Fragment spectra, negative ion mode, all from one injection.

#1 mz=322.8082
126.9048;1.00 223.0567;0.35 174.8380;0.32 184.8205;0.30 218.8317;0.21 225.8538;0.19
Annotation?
Reads as inorganic or metal-containing ion. A better scan would help confirm this. (p = 0.78). tR 33 s.

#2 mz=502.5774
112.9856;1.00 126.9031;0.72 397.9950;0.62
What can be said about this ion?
Reads as inorganic or metal-containing ion. A better scan would help confirm this. (p = 0.78). tR 307 s.

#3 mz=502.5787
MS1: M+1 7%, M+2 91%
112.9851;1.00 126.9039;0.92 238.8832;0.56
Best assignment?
Reads as inorganic or metal-containing ion. A better scan would help confirm this. (p = 0.78). tR 309 s.

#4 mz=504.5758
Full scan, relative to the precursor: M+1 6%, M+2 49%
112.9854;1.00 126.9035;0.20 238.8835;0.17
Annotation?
Reads as inorganic or metal-containing ion. A better scan would help confirm this. (p = 0.78). tR 312 s.

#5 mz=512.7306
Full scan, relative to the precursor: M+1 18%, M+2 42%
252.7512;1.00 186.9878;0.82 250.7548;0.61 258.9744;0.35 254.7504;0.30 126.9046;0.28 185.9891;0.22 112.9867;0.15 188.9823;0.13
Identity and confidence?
Reads as inorganic or metal-containing ion. (p = 0.80). tR 343 s.

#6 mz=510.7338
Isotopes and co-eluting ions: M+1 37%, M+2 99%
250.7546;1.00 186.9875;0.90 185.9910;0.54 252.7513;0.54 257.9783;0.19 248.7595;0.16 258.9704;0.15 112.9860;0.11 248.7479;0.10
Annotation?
Reads as inorganic or metal-containing ion. (p = 0.80). tR 344 s.

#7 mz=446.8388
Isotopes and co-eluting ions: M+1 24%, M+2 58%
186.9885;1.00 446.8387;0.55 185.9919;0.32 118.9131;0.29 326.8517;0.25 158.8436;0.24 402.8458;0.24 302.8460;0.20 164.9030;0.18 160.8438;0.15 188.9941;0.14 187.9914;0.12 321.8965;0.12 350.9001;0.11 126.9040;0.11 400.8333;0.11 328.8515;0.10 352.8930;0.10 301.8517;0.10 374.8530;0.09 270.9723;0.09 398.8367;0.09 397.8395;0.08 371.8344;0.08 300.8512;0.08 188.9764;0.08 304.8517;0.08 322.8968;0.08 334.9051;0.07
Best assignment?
Reads as inorganic or metal-containing ion. (p = 0.80). tR 360 s.

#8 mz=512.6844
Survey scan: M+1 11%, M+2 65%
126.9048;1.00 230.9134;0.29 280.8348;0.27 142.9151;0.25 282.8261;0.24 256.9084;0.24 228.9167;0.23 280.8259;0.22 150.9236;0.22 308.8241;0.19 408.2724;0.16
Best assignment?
Reads as inorganic or metal-containing ion. A better scan would help confirm this. (p = 0.78). tR 405 s.

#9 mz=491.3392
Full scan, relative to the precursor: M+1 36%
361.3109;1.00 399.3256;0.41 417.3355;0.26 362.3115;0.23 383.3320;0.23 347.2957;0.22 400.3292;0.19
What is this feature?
Tentative formulas, best first: C30H43N4O2- (score 0.13, explains 77%). tR 465 s.

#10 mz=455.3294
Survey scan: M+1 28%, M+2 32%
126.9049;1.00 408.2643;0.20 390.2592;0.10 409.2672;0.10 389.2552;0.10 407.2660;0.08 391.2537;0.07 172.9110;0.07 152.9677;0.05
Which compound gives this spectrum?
Ion formula probably C27H48ClO3-. Another ion of the same compound would help confirm this. Some main peaks are unassigned, so the spectrum may be mixed. tR 570 s.

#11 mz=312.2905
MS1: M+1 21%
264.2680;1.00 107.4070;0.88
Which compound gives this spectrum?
Ion formula probably C19H38NO2-. A better scan would help confirm this. tR 582 s.

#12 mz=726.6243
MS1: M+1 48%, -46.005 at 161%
680.6174;1.00(C42H82NO5- (CH2O2 lost)) 681.6226;0.54 682.6259;0.07 682.0281;0.04
What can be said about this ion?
Ion formula C43H84NO7-; adduct and structure open. A better scan would help confirm this. (p = 0.97). tR 666 s.

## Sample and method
Species: Asparagopsis taxiformis
Instrument: Bruker timsTOF
Material: gametophyte thalli
Time: Fall
Sampling year: 2021
This injection: chromatography: Reversed phase; Phenomenex Kinetex C18 (50 x 2.1mm,1.7um); sample source: sample; month: 10
Project: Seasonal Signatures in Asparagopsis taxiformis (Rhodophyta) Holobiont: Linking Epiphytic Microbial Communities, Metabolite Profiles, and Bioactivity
